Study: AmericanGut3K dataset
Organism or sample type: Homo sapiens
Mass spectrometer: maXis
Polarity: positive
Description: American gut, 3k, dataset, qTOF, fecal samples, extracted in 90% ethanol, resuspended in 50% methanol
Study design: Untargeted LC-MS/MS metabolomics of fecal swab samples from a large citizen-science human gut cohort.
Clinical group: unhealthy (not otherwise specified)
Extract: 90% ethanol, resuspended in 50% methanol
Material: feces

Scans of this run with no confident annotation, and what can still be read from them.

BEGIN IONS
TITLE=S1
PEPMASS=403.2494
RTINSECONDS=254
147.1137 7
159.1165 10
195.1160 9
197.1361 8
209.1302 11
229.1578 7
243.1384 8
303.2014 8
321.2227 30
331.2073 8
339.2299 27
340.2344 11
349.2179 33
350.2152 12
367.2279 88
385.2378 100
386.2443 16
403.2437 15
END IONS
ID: Composition C24H35O5+; not identified further. This scan alone may not settle the call.
Annotated peaks: 403.2437 = C24H35O5+ (precursor) | 386.2443 = C24H34O4+• | 385.2378 = C24H33O4+ (H2O lost) | 367.2279 = C24H31O3+ (2 H2O lost) | 339.2299 = C23H31O2+ (CH2O2 + H2O lost) | 321.2227 = C23H29O+ (CH6O4 lost) | 243.1384 = C16H19O2+ | 229.1578 = C16H21O+ | 195.1160 = C15H15+ | 159.1165 = C12H15+

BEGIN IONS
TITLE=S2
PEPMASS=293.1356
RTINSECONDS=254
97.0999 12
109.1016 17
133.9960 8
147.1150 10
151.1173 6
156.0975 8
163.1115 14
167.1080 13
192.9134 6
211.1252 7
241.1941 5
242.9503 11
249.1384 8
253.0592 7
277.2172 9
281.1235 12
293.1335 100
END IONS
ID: Best ion formula, uncertain: C14H22NaO5+. This scan alone may not settle the call.

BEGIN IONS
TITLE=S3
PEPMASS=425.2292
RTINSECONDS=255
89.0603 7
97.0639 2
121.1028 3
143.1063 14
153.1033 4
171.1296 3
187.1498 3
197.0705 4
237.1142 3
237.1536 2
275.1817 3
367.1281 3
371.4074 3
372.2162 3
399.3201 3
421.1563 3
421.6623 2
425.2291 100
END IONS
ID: Best ion formula, uncertain: C26H33O5+. This scan alone may not settle the call.

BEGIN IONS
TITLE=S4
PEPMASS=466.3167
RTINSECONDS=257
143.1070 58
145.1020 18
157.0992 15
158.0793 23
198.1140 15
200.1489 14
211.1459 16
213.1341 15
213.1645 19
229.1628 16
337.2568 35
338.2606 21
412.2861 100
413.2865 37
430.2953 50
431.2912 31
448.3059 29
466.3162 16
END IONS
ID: Likely glycocholic acid, CC(CCC(=O)NCC(=O)O)C1CCC2C3C(O)CC4CC(O)CCC4(C)C3CC(O)C12C (C26H43NO6, [M+H]+). Class: Steroids and steroid derivatives.
Candidates for C26H43NO6 [M+H]+, with the chance of each: glycocholic acid, CC(CCC(=O)NCC(=O)O)C1CCC2C3C(O)CC4CC(O)CCC4(C)C3CC(O)C12C: 85% | other: 15%
Annotated peaks: 466.3162 = C26H44NO6+ (precursor) | 448.3059 = C26H42NO5+ (H2O lost) | 430.2953 = C26H40NO4+ (2 H2O lost) | 412.2861 = C26H38NO3+ (3 H2O lost) | 338.2606 = C24H34O+• | 337.2568 = C17H37O6+ | 213.1645 = C16H21+ | 143.1070 = C8H15O2+

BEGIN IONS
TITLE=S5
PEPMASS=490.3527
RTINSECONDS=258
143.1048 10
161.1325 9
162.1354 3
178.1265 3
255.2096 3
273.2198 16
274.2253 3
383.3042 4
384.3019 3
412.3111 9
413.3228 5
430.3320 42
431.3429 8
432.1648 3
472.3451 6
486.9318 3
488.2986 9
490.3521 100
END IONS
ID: Best ion formula, uncertain: C29H48NO5+. Class: Steroids and steroid derivatives.
Annotated peaks: 490.3521 = C29H48NO5+ (precursor) | 430.3320 = C27H44NO3+ (C2H4O2 lost) | 413.3228 = C24H45O5+ (C5H3N lost) | 273.2198 = C19H29O+ | 255.2096 = C19H27+ | 161.1325 = C12H17+

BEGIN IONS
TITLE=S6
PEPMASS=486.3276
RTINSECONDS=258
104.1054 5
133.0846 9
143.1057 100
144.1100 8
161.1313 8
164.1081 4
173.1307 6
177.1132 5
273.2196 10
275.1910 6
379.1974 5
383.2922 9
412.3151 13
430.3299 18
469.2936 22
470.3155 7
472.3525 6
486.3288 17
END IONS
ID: [M+NH4]+ of C22H44O10; best candidate, uncertain: CCCCCC(=O)OCCOCCOCCOCCOCCOCCOCCOCCO.
Candidates for C22H44O10 [M+NH4]+, with the chance of each: CCCCCC(=O)OCCOCCOCCOCCOCCOCCOCCOCCO: 53% | other: 47%
Annotated peaks: 486.3288 = C22H48NO10+ (precursor) | 161.1313 = C12H17+ | 143.1057 = C8H15O2+ | 133.0846 = C6H13O3+

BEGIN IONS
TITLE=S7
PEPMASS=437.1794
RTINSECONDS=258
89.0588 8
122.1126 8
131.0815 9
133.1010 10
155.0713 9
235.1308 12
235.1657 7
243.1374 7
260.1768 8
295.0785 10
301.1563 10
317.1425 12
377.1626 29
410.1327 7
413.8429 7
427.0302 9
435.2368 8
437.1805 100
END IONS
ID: Composition C20H30NaO9+; not identified further. This scan alone may not settle the call.

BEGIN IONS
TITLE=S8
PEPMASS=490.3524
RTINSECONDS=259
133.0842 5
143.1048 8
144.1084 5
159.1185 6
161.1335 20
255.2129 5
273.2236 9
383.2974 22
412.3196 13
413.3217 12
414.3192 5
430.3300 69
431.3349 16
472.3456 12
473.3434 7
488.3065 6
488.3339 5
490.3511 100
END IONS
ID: Best ion formula, uncertain: C29H48NO5+. This scan alone may not settle the call.

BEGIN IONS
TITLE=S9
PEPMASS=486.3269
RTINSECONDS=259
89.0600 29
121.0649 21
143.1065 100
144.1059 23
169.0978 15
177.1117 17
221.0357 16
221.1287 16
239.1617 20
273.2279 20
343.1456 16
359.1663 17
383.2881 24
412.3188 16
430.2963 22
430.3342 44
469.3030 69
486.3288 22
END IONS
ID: Composition C22H48NO10+; not identified further. This scan alone may not settle the call.

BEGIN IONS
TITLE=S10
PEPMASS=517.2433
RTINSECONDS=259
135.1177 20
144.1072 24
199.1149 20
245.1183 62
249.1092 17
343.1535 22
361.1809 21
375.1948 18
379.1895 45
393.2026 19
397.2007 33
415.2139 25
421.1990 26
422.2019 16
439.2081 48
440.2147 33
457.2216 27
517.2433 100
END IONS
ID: Ion C28H37O9+, likely [M+H]+ of C28H36O9; structure open.
Annotated peaks: 517.2433 = C28H37O9+ (precursor) | 457.2216 = C26H33O7+ (C2H4O2 lost) | 439.2081 = C26H31O6+ (C2H6O3 lost) | 421.1990 = C26H29O5+ (C2H8O4 lost) | 397.2007 = C24H29O5+ | 379.1895 = C24H27O4+ | 375.1948 = C25H27O3+ | 343.1535 = C20H23O5+ | 245.1183 = C15H17O3+

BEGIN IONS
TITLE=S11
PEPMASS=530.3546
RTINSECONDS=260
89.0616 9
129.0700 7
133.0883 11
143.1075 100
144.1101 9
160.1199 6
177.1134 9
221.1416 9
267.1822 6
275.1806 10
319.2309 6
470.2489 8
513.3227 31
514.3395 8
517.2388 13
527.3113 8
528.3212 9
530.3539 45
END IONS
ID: Composition C24H52NO11+; not identified further. This scan alone may not settle the call.

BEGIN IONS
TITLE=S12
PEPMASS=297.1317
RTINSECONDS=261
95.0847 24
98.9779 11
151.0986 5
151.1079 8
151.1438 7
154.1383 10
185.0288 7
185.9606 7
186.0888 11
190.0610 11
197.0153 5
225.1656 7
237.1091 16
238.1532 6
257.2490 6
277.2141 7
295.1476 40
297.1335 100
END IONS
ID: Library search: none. No confident formula. Neutral losses: C2H4O2 to 237.1091. Small ions: 95.0847 C7H11+.

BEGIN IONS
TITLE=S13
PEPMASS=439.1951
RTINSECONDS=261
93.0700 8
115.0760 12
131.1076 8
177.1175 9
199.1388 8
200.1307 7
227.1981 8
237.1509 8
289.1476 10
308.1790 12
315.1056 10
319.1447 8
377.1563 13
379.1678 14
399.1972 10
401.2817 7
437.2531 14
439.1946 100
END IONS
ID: Best ion formula, uncertain: C20H32NaO9+. This scan alone may not settle the call.

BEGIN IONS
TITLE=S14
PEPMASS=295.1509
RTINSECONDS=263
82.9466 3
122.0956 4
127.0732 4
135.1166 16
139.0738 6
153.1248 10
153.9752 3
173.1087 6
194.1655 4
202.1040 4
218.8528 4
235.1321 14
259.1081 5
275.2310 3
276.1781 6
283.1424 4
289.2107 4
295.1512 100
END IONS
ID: Best ion formula, uncertain: C14H24NaO5+. This scan alone may not settle the call.

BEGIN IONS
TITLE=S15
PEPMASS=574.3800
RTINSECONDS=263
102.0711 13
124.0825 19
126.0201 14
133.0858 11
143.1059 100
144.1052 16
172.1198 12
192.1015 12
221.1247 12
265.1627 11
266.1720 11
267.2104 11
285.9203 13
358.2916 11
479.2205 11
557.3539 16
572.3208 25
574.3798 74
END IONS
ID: Best ion formula, uncertain: C26H56NO12+. This scan alone may not settle the call.
Annotated peaks: 574.3798 = C26H56NO12+ (precursor) | 557.3539 = C26H53O12+ (NH3 lost) | 267.2104 = C20H27+ | 265.1627 = C12H25O6+ | 192.1015 = C11H14NO2+ | 143.1059 = C8H15O2+ | 133.0858 = C6H13O3+

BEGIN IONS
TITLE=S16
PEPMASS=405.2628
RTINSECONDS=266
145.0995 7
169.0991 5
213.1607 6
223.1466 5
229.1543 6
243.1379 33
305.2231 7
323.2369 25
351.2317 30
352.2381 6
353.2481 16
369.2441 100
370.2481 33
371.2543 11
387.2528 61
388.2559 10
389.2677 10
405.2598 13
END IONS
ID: Composition C24H37O5+; not identified further.

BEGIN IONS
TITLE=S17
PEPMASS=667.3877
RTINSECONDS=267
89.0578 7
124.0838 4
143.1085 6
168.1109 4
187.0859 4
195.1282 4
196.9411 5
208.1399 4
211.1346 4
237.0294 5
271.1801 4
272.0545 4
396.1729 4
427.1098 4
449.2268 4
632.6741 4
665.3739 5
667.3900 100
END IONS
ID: Best ion formula, uncertain: C30H60NaO14+. Another ion of the same compound would help confirm this.

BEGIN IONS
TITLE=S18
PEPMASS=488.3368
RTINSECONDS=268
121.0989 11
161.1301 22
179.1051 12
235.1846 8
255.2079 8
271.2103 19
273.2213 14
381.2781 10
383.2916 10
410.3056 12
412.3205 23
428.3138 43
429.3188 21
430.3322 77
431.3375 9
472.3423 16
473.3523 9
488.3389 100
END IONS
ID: Best ion formula, uncertain: C29H46NO5+.
Annotated peaks: 488.3389 = C29H46NO5+ (precursor) | 430.3322 = C27H44NO3+ (C2H2O2 lost) | 428.3138 = C27H42NO3+ (C2H4O2 lost) | 412.3205 = C27H42NO2+ (C2H4O3 lost) | 410.3056 = C27H40NO2+ (C2H6O3 lost) | 383.2916 = C26H39O2+ | 381.2781 = C26H37O2+ | 273.2213 = C19H29O+ | 179.1051 = C11H15O2+

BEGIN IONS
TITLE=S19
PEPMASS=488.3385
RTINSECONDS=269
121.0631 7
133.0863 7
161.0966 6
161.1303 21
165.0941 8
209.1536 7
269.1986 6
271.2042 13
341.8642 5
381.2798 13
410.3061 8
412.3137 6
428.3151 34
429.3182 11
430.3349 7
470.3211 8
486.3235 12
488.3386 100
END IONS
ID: Best ion formula, uncertain: C29H46NO5+. This scan alone may not settle the call.

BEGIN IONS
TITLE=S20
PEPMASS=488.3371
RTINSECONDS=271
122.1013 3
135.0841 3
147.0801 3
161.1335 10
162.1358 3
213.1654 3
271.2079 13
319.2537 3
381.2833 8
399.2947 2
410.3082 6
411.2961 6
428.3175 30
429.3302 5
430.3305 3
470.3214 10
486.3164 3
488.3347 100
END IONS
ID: Best ion formula, uncertain: C29H46NO5+. This scan alone may not settle the call.

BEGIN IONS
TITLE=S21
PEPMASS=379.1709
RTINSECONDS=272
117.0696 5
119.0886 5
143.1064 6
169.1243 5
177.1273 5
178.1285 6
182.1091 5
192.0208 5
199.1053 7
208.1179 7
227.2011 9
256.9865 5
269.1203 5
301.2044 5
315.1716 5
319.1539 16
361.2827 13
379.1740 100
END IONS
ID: Composition C18H28NaO7+; not identified further. This scan alone may not settle the call.

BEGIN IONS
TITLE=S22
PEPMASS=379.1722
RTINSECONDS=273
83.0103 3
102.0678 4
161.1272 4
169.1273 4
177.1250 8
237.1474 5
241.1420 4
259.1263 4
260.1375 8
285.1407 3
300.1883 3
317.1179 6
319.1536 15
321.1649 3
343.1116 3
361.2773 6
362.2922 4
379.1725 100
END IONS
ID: Best ion formula, uncertain: C18H28NaO7+.

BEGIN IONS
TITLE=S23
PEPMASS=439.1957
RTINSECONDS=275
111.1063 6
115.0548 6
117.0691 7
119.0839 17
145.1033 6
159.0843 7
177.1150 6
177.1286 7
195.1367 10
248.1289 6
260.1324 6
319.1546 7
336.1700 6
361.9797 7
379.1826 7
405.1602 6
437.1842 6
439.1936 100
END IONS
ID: Best ion formula, uncertain: C20H32NaO9+. This scan alone may not settle the call.

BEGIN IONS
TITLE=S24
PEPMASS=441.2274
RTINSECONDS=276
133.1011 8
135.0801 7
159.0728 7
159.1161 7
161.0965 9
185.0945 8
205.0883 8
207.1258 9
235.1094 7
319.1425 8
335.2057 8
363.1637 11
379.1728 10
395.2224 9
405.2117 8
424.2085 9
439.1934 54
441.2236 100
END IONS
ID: Best ion formula, uncertain: C26H33O6+. This scan alone may not settle the call.

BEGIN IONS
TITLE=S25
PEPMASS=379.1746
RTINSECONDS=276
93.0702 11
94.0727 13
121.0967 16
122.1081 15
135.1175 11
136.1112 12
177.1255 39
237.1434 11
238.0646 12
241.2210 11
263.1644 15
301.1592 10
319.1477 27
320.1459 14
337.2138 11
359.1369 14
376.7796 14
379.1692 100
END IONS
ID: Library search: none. No confident formula. Small ions: 136.1112 C9H14N+, 135.1175 C10H15+, 121.0967 C4H13N2O2+, 93.0702 C7H9+.
